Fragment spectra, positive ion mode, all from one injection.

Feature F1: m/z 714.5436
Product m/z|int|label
86.058|12|C4H8NO+
95.088|10|
128.074|15|
133.101|23|C10H13+
187.124|12|
243.087|11|
261.114|17|
262.252|71|C18H32N+
263.257|25|
264.260|10|
274.174|12|
294.176|10|
309.273|12|
330.238|10|
413.224|30|
438.698|11|
504.481|22|
509.383|11|C30H53O6+
516.472|28|C34H62NO2+
517.492|18|C35H65O2+
534.486|55|C34H64NO3+
535.493|35|
680.487|10|
696.538|100|C40H74NO8+
697.542|31|
699.555|10|
711.485|12|
712.529|14|
Assignment: Tentatively the lipid HexCer 34:2;O3 (C40H75NO9, [M+H]+). Confidence 0.65. Elutes at 8.6 min.

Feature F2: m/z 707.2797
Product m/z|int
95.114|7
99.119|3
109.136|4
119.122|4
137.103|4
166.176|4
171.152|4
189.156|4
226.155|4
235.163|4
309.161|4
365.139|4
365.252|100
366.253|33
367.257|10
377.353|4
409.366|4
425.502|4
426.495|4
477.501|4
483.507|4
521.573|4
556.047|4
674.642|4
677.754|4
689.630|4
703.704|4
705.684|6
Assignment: Ion formula probably C40H44NaO10+. Another ion of the same compound would help confirm this. Elutes at 7.7 min.

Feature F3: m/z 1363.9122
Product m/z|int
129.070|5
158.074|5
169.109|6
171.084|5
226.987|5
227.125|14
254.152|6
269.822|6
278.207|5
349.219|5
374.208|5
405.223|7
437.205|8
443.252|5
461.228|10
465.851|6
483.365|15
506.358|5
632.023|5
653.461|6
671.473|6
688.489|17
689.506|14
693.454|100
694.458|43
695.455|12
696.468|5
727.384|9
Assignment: The ion is C74H132NaO20+. Another ion of the same compound would help confirm this. Much of the strong signal is not assigned to this ion. Elutes at 8.3 min.

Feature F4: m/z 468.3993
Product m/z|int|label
91.051|8|
93.071|6|C7H9+
95.086|6|C7H11+
107.087|12|
121.065|13|C8H9O+
134.103|6|
135.075|6|
149.130|10|C11H17+
151.111|8|C10H15O+
153.099|7|
159.115|22|C12H15+
169.122|11|C10H17O2+
177.126|73|C12H17O+
178.135|9|
195.137|100|C12H19O2+
196.143|22|
198.058|7|
213.148|9|C12H21O3+
229.079|6|
294.277|6|C19H36NO+
365.144|7|
427.399|6|
433.361|9|C28H49O3+
434.367|7|
447.814|6|
450.451|7|
451.378|18|C28H51O4+
466.246|7|
Assignment: Ion formula probably C28H54NO4+. This scan alone may not settle the call. Confidence 0.70. Elutes at 9.0 min.

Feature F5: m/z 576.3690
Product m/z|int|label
121.067|10|
125.097|23|C8H13O+
171.101|8|C9H15O3+
227.126|35|C12H19O4+
228.126|7|
229.130|6|
245.136|8|C12H21O5+
261.106|19|
337.104|38|
338.102|9|
365.133|28|
371.242|100|C20H35O6+
372.244|14|
397.219|50|
398.223|16|
415.232|49|C21H35O8+
416.230|21|C20H34NO8+
429.242|7|C22H37O8+
432.221|6|C20H34NO9+
451.287|9|C22H43O9+
521.344|7|
522.338|6|C29H48NO7+
541.335|54|C29H49O9+
542.343|27|
559.341|7|C29H51O10+
573.297|7|
574.417|8|
576.372|8|C29H54NO10+ precursor
Assignment: Ion formula probably C29H54NO10+. This scan alone may not settle the call. Confidence 0.84. Elutes at 6.3 min.

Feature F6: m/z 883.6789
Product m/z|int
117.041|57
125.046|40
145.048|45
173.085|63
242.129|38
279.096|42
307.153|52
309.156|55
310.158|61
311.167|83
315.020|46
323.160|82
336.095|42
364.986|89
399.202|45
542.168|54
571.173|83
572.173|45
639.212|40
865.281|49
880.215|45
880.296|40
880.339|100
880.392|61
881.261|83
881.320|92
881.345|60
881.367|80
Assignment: Ion formula probably C56H92NaO6+. Another ion of the same compound would help confirm this. Elutes at 9.3 min.

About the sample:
Source: Homo sapiens
Instrument: maXis
Study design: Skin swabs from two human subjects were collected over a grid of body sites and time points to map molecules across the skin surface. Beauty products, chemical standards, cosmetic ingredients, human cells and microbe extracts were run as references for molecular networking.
Material: skin swab
Project: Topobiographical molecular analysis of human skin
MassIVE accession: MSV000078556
